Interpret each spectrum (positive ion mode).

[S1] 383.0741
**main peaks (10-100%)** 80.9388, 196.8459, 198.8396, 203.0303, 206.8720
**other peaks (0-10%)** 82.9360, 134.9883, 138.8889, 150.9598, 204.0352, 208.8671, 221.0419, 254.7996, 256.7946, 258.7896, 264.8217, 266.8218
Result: Reads as inorganic or metal-containing ion. Elutes at 0.3 min.

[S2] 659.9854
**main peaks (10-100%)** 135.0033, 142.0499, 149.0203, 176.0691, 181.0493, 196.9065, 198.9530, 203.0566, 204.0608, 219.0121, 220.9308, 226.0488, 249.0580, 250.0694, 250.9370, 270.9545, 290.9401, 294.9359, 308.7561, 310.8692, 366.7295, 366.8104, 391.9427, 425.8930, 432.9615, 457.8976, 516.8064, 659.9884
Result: Reads as inorganic or metal-containing ion. Elutes at 0.5 min.

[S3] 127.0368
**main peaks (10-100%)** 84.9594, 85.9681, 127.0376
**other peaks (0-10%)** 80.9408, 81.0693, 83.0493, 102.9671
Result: Ion formula probably C4H8NaO3+. This scan alone may not settle the call. Elutes at 0.5 min.

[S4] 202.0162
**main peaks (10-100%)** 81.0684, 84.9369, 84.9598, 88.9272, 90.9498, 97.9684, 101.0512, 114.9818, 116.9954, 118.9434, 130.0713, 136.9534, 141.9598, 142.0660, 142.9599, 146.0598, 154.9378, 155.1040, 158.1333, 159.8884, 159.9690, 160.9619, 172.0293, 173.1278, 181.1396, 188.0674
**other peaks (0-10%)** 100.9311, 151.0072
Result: Ion formula probably C7H8NO4S+. This scan alone may not settle the call. Some main peaks are unassigned, so the spectrum may be mixed. Elutes at 1.5 min.

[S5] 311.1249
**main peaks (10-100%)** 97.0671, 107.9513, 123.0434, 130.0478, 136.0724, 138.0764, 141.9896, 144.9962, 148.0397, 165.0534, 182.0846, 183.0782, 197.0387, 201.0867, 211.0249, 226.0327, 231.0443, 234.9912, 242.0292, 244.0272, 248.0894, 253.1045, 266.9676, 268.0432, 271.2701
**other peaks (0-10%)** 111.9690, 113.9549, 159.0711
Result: Composition C14H19N2O6+; not identified further. This scan alone may not settle the call. Elutes at 1.9 min.

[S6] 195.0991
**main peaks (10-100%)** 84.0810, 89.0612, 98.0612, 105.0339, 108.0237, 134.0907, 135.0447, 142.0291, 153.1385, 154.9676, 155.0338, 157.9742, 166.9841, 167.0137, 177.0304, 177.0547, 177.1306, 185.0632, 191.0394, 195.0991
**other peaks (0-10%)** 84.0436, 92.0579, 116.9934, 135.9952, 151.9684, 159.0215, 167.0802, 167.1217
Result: Low-mass fragments fit 84.0810 C5H10N+. Often a marker: 84.0810 (lysine or pipecolate immonium); isomers are possible. Elutes at 2.3 min.

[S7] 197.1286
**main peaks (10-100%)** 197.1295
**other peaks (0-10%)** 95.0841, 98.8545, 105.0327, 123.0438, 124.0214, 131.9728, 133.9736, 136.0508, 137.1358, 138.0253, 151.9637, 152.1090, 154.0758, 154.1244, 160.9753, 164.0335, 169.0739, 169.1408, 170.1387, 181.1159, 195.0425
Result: Ion formula probably C10H17N2O2+. Elutes at 2.3 min.

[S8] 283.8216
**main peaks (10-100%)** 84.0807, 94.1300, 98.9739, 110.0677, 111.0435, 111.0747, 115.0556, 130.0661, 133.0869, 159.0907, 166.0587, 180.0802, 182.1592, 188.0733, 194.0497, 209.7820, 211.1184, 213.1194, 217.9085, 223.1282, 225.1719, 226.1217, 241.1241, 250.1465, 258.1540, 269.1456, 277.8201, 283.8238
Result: Not annotated. Elutes at 2.5 min.

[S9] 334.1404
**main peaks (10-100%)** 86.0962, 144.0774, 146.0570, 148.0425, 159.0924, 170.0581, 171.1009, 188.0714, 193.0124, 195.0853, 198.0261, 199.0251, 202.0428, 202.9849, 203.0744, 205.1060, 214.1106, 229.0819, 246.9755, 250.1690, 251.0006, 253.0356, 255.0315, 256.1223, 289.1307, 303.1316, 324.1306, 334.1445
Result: Tentatively Golotimod, NC(CCC(=O)NC(Cc1c[nH]c2ccccc12)C(=O)O)C(=O)O or a related isomer (C16H19N3O5, [M+H]+). Elutes at 2.7 min.
Fragment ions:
- 229.0819 C9H13N2O5+
- 214.1106 C13H14N2O+•
- 193.0124 C9H5O5+
- 188.0714 C11H10NO2+
- 171.1009 C9H15O3+
- 170.0581 C8H10O4+•
- 159.0924 C10H11N2+
- 146.0570 C4H8N3O3+
- 144.0774 C5H10N3O2+
- 86.0962 C5H12N+
Ranked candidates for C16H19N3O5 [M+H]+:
- Golotimod, NC(CCC(=O)NC(Cc1c[nH]c2ccccc12)C(=O)O)C(=O)O: 0.26
- other: 0.74

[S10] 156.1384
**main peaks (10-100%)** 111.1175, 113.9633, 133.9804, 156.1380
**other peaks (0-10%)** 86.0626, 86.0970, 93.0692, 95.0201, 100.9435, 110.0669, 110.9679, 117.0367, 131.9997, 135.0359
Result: Ion formula probably C9H18NO+. Elutes at 3.0 min.

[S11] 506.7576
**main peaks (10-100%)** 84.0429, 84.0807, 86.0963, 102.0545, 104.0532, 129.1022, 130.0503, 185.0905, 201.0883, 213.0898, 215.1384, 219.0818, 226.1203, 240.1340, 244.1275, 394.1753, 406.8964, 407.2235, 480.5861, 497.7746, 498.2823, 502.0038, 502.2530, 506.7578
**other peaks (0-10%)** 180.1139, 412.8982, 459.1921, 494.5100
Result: Low-mass fragments fit 130.0503 C5H8NO3+, 129.1022 C6H13N2O+, 86.0963 C5H12N+, 84.0807 C5H10N+. Often a marker: 86.0963 (leucine or isoleucine immonium), 84.0807 (lysine or pipecolate immonium); isomers are possible. Elutes at 3.4 min.

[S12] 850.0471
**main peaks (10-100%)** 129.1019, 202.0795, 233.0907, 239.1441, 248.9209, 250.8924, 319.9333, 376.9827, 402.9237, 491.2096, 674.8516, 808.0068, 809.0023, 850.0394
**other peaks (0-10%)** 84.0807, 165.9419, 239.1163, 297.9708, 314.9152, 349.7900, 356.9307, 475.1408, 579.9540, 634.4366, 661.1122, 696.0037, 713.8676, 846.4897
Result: Low-mass fragments fit 129.1019 C6H13N2O+, 84.0807 C5H10N+. Elutes at 3.5 min.

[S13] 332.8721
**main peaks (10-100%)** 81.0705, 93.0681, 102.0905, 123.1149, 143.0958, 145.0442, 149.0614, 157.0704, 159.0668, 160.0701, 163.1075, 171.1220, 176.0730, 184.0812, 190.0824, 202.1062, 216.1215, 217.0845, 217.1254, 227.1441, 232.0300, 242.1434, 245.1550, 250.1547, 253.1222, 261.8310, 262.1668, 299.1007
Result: Not annotated. Elutes at 3.6 min.

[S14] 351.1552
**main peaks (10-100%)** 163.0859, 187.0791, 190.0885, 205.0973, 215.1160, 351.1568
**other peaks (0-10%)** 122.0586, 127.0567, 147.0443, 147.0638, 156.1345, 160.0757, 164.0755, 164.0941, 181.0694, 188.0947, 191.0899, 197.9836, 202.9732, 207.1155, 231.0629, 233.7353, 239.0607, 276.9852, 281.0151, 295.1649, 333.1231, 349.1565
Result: Ion C17H23N2O6+, likely [M+H]+ of C17H22N2O6; structure open. Elutes at 3.8 min.

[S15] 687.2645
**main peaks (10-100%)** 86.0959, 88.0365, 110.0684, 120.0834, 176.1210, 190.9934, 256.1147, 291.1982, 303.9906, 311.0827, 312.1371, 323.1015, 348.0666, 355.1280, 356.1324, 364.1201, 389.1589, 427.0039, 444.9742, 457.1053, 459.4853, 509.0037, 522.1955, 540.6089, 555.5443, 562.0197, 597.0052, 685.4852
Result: Ion formula probably C34H40N4NaO10+. Another ion of the same compound would help confirm this. Elutes at 4.2 min.
Fragment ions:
- 522.1955 C23H30N4O10+•
- 355.1280 C19H19N2O5+
- 323.1015 C16H16N2NaO4+
- 303.9906 C5H5N4NaO10+•
- 291.1982 C21H25N+•
- 256.1147 C7H18N3O7+
- 190.9934 C4H3N2O7+
- 110.0684 C3H9N3Na+
- 86.0959 C5H12N+

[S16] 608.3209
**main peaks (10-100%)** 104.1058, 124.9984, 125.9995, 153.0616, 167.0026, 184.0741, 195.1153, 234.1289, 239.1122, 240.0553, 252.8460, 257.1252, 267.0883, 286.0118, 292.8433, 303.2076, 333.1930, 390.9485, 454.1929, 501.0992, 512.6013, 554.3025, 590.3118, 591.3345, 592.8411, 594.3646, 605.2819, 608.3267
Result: Ion formula probably C28H51NO11P+. This scan alone may not settle the call. Elutes at 4.4 min.

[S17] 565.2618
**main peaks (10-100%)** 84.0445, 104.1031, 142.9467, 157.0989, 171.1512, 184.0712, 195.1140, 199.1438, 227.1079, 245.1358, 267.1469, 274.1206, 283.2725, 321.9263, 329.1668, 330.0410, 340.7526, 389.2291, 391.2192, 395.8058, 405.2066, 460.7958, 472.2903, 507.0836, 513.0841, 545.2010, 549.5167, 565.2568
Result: Neutral losses: C6H8O6 to 389.2291. Low-mass fragments fit 84.0445 C4H6NO+. Often a marker: 84.0445 (glutamate or glutamine fragment); isomers are possible. Elutes at 4.4 min.

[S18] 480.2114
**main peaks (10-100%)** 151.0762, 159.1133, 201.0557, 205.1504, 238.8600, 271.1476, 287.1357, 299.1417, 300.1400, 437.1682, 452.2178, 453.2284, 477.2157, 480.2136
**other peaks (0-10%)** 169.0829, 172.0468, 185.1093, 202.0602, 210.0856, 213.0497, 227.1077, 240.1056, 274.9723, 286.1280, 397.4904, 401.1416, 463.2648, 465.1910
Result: Ion formula probably C26H30N3O6+. This scan alone may not settle the call. Elutes at 4.6 min.
Fragment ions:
- 480.2136 precursor
- 465.1910 C25H27N3O6+•
- 452.2178 C25H30N3O5+
- 299.1417 C20H17N3+•
- 287.1357 C13H21NO6+•
- 286.1280 C13H20NO6+
- 271.1476 C21H19+
- 227.1077 C15H15O2+
- 201.0557 C12H9O3+
- 169.0829 C4H13N2O5+
- 159.1133 C7H15N2O2+
- 151.0762 C9H11O2+

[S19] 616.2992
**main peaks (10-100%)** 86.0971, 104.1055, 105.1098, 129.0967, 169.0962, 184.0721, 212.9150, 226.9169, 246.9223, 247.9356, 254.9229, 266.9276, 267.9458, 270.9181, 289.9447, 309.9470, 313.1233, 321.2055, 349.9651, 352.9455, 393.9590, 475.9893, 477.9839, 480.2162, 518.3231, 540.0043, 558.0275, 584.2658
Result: Neutral losses: H3PO4 to 518.3231. Elutes at 4.7 min.

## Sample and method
Organism: Homo sapiens
Mass spectrometer: maXis 4G
Preparation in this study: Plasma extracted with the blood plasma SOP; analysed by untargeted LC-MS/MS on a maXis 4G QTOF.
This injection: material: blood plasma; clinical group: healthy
Title: Nobel twin study blood plasma
Tags: blood, serum, twins, NAFLD, Cirrhosis
